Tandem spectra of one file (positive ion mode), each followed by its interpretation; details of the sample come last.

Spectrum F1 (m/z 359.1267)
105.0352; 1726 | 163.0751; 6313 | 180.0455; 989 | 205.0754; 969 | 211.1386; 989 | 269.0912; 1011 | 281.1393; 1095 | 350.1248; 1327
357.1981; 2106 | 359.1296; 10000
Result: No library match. No confident formula. Observed at 113 s.

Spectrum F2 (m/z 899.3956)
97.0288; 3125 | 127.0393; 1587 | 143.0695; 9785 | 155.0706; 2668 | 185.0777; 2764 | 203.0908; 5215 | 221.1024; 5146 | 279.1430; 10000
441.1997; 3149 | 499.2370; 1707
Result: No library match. No confident formula. By mass alone: 127.0393 C6H7O3+. Observed at 112 s.

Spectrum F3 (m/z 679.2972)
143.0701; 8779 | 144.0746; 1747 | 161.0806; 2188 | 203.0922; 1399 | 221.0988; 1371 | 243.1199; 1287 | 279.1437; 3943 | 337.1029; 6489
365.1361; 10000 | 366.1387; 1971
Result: Best ion formula, uncertain: C35H43N4O10+. This spectrum alone may not be enough to confirm it. Confidence 0.62. Observed at 106 s.
Assigned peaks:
143.0701: C7H11O3+
161.0806: C7H13O4+
203.0922: C10H11N4O+
337.1029: C15H17N2O7+
365.1361: C20H19N3O4+•
Possible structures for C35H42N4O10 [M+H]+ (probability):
Hv-NCC-1, COC(=O)C1C(=O)c2c([nH]c(Cc3[nH]c(C=O)c(C)c3CCO)c2C)C1c1[nH]c(CC2NC(=O)C(C(O)CO)=C2C)c(C)c1CCC(=O)O 0.30
something else 0.70

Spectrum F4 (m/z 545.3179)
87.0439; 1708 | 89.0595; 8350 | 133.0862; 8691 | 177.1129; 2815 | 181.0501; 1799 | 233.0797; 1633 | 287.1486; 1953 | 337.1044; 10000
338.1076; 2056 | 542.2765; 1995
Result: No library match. No confident formula. By mass alone: 133.0862 C6H13O3+, 89.0595 C4H9O2+, 87.0439 C4H7O2+. Observed at 187 s.

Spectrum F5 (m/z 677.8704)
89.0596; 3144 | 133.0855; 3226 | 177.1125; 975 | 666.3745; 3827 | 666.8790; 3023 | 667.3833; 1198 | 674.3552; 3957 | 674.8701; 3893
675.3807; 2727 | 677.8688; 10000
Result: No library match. No confident formula. By mass alone: 133.0855 C6H13O3+, 89.0596 C4H9O2+. Observed at 198 s.

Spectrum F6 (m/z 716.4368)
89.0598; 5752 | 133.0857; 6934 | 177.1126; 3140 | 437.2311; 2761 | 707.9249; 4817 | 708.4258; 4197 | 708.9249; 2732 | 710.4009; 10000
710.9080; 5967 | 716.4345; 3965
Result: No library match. No confident formula. By mass alone: 133.0857 C6H13O3+, 89.0598 C4H9O2+. Observed at 202 s.

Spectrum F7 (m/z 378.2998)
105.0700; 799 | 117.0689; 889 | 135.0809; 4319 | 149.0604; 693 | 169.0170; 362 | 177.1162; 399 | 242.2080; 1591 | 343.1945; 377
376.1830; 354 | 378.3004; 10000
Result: Best ion formula, uncertain: C23H40NO3+. Confidence 0.90. Observed at 222 s.
Assigned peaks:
105.0700: C8H9+
117.0689: C9H9+
135.0809: C9H11O+
149.0604: C9H9O2+
378.3004: precursor

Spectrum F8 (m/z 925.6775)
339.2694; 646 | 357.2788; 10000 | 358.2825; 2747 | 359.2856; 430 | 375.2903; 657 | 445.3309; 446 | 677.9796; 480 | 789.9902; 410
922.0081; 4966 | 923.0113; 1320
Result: Best ion formula, uncertain: C56H93O10+. Class: Steroids and steroid derivatives. Confidence 0.70. Observed at 415 s.
Assigned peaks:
357.2788: C24H37O2+
445.3309: C28H45O4+
Possible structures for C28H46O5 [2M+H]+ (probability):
CC(CCC(=O)OCC=CCO)C1CCC2C3CCC4CC(O)CCC4(C)C3CC(O)C12C 0.25
CCCC(=O)OC1CCC2(C)C(C1)CC(O)C1C2CCC2(C)C(C(C)CCC(=O)O)CCC12 (in silico) 0.07
CC(C)C(=O)OC1CCC2(C)C(CCC3C2CC(O)C2(C)C(C(C)CCC(=O)O)CCC32)C1 0.06
CC(CCC(=O)O)C1CCC2C3C(O)CC4CC(OCC=CCO)CCC4(C)C3CCC12C 0.04
something else 0.58

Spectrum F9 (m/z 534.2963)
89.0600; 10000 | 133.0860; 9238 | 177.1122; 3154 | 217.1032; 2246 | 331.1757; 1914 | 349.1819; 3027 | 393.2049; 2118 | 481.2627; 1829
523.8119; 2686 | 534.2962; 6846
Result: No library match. No confident formula. By mass alone: 133.0860 C6H13O3+, 89.0600 C4H9O2+. Observed at 185 s.

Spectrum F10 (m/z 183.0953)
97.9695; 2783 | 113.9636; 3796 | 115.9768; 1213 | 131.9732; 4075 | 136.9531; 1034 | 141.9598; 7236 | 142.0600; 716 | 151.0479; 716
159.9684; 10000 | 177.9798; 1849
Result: Reads as inorganic or metal-containing ion. Confidence 0.80. Observed at 774 s.

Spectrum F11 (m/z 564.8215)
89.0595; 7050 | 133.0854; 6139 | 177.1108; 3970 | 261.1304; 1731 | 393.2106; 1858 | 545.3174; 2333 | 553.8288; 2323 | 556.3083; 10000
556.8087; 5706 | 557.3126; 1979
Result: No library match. No confident formula. By mass alone: 133.0854 C6H13O3+, 89.0595 C4H9O2+. Observed at 187 s.

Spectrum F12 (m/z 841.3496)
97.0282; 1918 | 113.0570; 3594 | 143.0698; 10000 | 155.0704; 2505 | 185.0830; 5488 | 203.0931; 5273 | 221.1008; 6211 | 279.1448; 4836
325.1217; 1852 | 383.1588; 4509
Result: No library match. No confident formula. By mass alone: 155.0704 C8H11O3+, 143.0698 C7H11O3+, 97.0282 C5H5O2+. Observed at 41 s.

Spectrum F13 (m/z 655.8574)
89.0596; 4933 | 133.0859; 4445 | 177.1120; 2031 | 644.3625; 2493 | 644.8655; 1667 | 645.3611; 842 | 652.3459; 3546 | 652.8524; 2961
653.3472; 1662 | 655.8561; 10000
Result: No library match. No confident formula. By mass alone: 133.0859 C6H13O3+, 89.0596 C4H9O2+. Observed at 197 s.

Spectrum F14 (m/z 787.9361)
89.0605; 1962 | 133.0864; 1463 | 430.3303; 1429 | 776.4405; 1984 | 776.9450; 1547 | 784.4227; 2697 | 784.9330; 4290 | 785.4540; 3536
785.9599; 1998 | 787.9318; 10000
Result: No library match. No confident formula. Observed at 207 s.

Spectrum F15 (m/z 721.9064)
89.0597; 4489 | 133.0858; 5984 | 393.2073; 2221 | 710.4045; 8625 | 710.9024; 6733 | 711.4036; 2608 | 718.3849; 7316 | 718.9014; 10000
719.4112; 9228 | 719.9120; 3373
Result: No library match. No confident formula. By mass alone: 133.0858 C6H13O3+, 89.0597 C4H9O2+. Observed at 201 s.

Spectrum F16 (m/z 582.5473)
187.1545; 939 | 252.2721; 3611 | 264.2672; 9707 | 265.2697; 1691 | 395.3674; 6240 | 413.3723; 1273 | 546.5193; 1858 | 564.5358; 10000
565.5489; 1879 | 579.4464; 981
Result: Tentatively the lipid Cer 36:1;O3 (C36H71NO4, [M+H]+). A better scan would help confirm this. Confidence 0.68. Observed at 528 s.
Assigned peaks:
264.2672: C18H34N+
564.5358: C36H70NO3+ (loss of H2O)

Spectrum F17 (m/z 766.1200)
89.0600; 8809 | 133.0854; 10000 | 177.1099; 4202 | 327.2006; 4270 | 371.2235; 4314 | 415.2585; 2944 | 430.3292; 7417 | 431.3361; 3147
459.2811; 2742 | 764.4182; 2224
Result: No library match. No confident formula. By mass alone: 133.0854 C6H13O3+, 89.0600 C4H9O2+. Observed at 215 s.

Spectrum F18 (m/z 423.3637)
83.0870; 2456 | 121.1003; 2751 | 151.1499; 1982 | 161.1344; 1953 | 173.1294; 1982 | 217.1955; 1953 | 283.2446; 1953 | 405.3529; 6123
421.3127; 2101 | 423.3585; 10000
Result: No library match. No confident formula. Precursor loses H2O to 405.3529. Observed at 448 s.

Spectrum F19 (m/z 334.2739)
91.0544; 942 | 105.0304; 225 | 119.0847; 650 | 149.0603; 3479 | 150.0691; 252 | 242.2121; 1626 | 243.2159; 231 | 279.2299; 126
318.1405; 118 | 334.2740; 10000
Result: Ion formula C21H36NO2+; adduct and structure open. A better scan would help confirm this. Confidence 0.93. Observed at 240 s.
Assigned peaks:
91.0544: C7H7+
119.0847: C9H11+
149.0603: C9H9O2+
334.2740: precursor

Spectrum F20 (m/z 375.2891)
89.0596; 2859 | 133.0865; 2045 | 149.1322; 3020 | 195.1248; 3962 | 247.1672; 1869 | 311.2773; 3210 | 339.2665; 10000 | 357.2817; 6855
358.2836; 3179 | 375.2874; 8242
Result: Ion formula C24H39O3+; adduct and structure open. Observed at 415 s.

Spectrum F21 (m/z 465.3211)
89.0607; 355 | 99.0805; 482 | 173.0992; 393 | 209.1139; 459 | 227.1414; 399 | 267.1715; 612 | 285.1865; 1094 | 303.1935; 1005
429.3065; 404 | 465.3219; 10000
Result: Best ion formula, uncertain: C27H45O6+. Observed at 184 s.

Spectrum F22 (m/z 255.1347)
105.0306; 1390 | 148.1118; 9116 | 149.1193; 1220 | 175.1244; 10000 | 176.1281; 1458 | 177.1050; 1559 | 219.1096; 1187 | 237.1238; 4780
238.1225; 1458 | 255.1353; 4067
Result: Ion formula C12H19N2O4+; adduct and structure open. A better scan would help confirm this. Observed at 43 s.

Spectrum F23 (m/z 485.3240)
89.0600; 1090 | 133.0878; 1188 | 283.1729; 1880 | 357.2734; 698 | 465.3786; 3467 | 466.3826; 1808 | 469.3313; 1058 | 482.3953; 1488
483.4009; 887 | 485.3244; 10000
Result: Best ion formula, uncertain: C30H45O5+. A better scan would help confirm this. Observed at 415 s.

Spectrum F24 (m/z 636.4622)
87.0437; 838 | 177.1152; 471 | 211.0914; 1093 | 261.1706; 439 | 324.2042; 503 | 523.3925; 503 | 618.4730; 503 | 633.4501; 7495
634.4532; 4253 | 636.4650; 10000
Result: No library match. No confident formula. By mass alone: 87.0437 C4H7O2+. Observed at 521 s.

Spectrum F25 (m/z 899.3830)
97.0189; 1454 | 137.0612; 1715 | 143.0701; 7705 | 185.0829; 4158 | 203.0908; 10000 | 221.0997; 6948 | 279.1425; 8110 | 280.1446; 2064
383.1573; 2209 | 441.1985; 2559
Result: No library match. No confident formula. By mass alone: 143.0701 C7H11O3+. Observed at 114 s.

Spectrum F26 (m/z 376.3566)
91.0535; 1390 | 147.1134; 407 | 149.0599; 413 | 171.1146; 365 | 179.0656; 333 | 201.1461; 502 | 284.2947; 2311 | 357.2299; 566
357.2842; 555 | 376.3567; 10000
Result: Best ion formula, uncertain: C25H46NO+. Observed at 311 s.

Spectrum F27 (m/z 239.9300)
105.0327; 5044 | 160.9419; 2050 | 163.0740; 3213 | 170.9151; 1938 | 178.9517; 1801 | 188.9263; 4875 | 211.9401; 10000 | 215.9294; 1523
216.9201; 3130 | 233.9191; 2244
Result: Reads as inorganic or metal-containing ion. Confidence 0.65. Observed at 676 s.

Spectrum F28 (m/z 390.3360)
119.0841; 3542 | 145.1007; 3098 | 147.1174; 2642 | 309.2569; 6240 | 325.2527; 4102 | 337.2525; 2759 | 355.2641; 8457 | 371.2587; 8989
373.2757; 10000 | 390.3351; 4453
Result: Best ion formula, uncertain: C25H44NO2+. A better scan would help confirm this. Much of the strong signal is not assigned to this ion. Observed at 299 s.

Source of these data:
Sample origin: Homo sapiens
Mass spectrometer: maXis
Study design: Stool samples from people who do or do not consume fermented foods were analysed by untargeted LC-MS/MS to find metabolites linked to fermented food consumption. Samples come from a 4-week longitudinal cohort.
Material: feces
Data set: Danone fermentation study
